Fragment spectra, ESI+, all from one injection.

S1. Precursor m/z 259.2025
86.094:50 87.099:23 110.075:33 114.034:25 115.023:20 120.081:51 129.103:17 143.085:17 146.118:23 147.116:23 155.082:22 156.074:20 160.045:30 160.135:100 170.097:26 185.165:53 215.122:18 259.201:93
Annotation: Best ion formula, uncertain: C13H27N2O3+. A better scan would help confirm this. Much of the strong signal is not assigned to this ion. RT 189 s.

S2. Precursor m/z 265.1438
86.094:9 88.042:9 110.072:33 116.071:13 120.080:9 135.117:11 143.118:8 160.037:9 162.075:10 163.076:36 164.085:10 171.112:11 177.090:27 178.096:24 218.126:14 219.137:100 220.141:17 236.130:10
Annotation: C15H21O4+; most likely C15H20O4 as [M+H]+. No structure assigned. RT 193 s.
Peaks:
135.117 C10H15+
163.076 C10H11O2+
177.090 C11H13O2+ (C4H8O2 lost)
219.137 C14H19O2+ (CH2O2 lost)

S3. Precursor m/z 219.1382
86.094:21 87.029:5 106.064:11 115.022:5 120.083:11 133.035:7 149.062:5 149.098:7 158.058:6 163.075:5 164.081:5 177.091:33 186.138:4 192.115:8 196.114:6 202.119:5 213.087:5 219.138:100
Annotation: Best ion formula, uncertain: C14H19O2+. RT 189 s.

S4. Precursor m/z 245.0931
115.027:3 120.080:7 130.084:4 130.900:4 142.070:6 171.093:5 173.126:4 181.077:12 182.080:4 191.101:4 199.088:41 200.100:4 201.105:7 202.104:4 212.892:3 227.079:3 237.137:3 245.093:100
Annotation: Best ion formula, uncertain: C13H13N2O3+. RT 193 s.
Peaks:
120.080 C8H10N+
171.093 C11H11N2+ (C2H2O3 lost)
181.077 C12H9N2+ (CH2O2 + H2O lost)
199.088 C12H11N2O+ (CH2O2 lost)
201.105 C12H13N2O+ (CO2 lost)
245.093 C13H13N2O3+ precursor

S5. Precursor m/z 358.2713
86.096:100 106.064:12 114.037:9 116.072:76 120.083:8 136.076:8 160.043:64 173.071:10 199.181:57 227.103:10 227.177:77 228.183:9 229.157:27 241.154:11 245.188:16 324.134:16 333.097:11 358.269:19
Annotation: C18H36N3O4+; most likely C18H35N3O4 as [M+H]+. No structure assigned. A better scan would help confirm this. RT 185 s.
Peaks:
86.096 C5H12N+
106.064 C7H8N+
116.072 C5H10NO2+
136.076 C8H10NO+
173.071 C10H9N2O+
199.181 C11H23N2O+
227.177 C12H23N2O2+
241.154 C12H21N2O3+
245.188 C12H25N2O3+
358.269 C18H36N3O4+ precursor

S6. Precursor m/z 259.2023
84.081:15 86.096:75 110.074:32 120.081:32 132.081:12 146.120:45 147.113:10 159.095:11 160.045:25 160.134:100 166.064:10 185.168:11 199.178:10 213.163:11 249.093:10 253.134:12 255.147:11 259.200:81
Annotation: Best ion formula, uncertain: C13H27N2O3+. Class: Carboxylic acids and derivatives. RT 187 s.
Peaks:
84.081 C5H10N+
86.096 C5H12N+
120.081 C8H10N+
132.081 C9H10N+
147.113 C6H15N2O2+
160.134 C8H18NO2+ (C5H9NO lost)
259.200 C13H27N2O3+ precursor

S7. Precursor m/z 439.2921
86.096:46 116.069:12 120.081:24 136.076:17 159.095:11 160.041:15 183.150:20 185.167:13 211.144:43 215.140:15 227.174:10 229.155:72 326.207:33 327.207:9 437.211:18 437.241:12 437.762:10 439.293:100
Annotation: Best ion formula, uncertain: C22H39N4O5+. RT 188 s.
Ranked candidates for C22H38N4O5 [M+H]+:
0.06 CC(C)CC(N)C(=O)N1CCCC1C(=O)N1CCCC1C(=O)NC(CC(C)C)C(=O)O
0.04 CCC(C)C(NC(=O)C1CCCN1C(=O)C1CCCN1C(=O)C(N)CC(C)C)C(=O)O (in silico)
0.90 other
Peaks:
86.096 C5H12N+
120.081 C8H10N+
136.076 C8H10NO+
160.041 C9H6NO2+
183.150 C10H19N2O+
185.167 C10H21N2O+
211.144 C11H19N2O2+
215.140 C10H19N2O3+
227.174 C12H23N2O2+
229.155 C11H21N2O3+
326.207 C16H28N3O4+
439.293 C22H39N4O5+ precursor

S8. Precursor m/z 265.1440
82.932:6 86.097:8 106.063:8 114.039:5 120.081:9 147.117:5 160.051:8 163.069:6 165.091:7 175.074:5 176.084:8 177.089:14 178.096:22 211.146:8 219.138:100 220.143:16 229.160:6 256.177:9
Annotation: C15H21O4+; most likely C15H20O4 as [M+H]+. No structure assigned. RT 192 s.
Peaks:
147.117 C11H15+
165.091 C10H13O2+
219.138 C14H19O2+ (CH2O2 lost)

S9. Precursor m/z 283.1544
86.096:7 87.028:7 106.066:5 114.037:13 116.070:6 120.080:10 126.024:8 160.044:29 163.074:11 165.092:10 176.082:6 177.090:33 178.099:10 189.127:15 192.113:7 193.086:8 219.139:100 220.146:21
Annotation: C15H23O5+; most likely C15H22O5 as [M+H]+. No structure assigned. RT 191 s.
Peaks:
163.074 C10H11O2+
165.092 C10H13O2+
177.090 C11H13O2+
189.127 C13H17O+ (C2H6O4 lost)
193.086 C11H13O3+ (C4H10O2 lost)
219.139 C14H19O2+ (CH2O2 + H2O lost)

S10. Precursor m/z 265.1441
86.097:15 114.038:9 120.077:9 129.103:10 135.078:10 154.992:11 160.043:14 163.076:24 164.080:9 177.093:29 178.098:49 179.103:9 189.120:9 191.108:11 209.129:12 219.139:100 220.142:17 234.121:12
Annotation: Neutral losses: CH2O2 to 219.139. Small ions: 86.097 C5H12N+. RT 191 s.

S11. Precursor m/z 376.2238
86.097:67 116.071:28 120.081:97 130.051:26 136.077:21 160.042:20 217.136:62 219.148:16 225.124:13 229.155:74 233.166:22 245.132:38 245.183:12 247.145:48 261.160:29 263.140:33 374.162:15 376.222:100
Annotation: C20H30N3O4+; most likely C20H29N3O4 as [M+H]+. No structure assigned. A better scan would help confirm this. RT 190 s.
Ranked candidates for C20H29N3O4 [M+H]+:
0.17 Phe-Pro-Ile, CCC(C)C(NC(=O)C1CCCN1C(=O)C(N)Cc1ccccc1)C(=O)O
0.04 Leu-Phe-Pro, CC(C)CC(N)C(=O)NC(Cc1ccccc1)C(=O)N1CCCC1C(=O)O
0.03 Ile-Phe-Pro, CCC(C)C(N)C(=O)NC(Cc1ccccc1)C(=O)N1CCCC1C(=O)O
0.76 other
Peaks:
86.097 C5H12N+
116.071 C5H10NO2+
120.081 C8H10N+
130.051 C5H8NO3+
136.077 C8H10NO+
219.148 C13H19N2O+
225.124 C11H17N2O3+
229.155 C11H21N2O3+
233.166 C14H21N2O+
245.132 C19H17+
247.145 C14H19N2O2+
261.160 C15H21N2O2+
263.140 C14H19N2O3+
376.222 C20H30N3O4+ precursor

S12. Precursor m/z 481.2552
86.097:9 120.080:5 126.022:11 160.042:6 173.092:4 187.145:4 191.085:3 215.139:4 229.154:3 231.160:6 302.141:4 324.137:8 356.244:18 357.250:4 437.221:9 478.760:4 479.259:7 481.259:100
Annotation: Small ions: 86.097 C5H12N+. RT 192 s.

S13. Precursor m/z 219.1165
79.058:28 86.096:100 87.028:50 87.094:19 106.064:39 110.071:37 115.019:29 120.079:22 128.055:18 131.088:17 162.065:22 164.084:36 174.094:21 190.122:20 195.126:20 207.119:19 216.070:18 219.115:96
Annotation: Neutral losses: CH3NO to 174.094, C3H9NO2 to 128.055. Small ions: 86.096 C5H12N+. Tentative formulas, best first: C9H19N2O2S+ 0.15. RT 187 s.

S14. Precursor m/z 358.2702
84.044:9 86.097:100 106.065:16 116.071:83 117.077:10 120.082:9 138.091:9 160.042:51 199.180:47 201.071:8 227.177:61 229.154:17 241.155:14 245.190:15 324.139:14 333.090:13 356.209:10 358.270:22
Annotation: C18H36N3O4+; most likely C18H35N3O4 as [M+H]+. No structure assigned. A better scan would help confirm this. RT 187 s.
Peaks:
84.044 C4H6NO+
86.097 C5H12N+
106.065 C7H8N+
116.071 C5H10NO2+
120.082 C8H10N+
138.091 C8H12NO+
199.180 C11H23N2O+
227.177 C12H23N2O2+
229.154 C11H21N2O3+
241.155 C12H21N2O3+
245.190 C17H25O+
358.270 C18H36N3O4+ precursor

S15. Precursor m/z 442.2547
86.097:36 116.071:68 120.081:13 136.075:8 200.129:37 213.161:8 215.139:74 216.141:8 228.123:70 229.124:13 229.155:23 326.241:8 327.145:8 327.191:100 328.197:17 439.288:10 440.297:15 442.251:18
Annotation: [M+H]+ of C21H35N3O7; a weak lead is COC(=O)CCC(=O)NC(CC(C)C)C(=O)NC(C(=O)N1CCCC1C(=O)O)C(C)C or something close to it. Class: Carboxylic acids and derivatives. RT 194 s.
Ranked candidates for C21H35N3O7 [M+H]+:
0.11 COC(=O)CCC(=O)NC(CC(C)C)C(=O)NC(C(=O)N1CCCC1C(=O)O)C(C)C
0.03 CC(C)CC(NC(=O)CCCC(=O)O)C(=O)NC(C(=O)N1CCCC1C(=O)O)C(C)C (in silico)
0.86 other
Peaks:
86.097 C5H12N+
116.071 C5H10NO2+
120.081 C8H10N+
136.075 C8H10NO+
200.129 C10H18NO3+
213.161 C11H21N2O2+
215.139 C10H19N2O3+
228.123 C11H18NO4+
229.155 C11H21N2O3+
327.145 C16H23O7+
327.191 C16H27N2O5+
442.251 C21H36N3O7+ precursor

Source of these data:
Organism: Mus musculus
Mass spectrometer: maXis
Preparation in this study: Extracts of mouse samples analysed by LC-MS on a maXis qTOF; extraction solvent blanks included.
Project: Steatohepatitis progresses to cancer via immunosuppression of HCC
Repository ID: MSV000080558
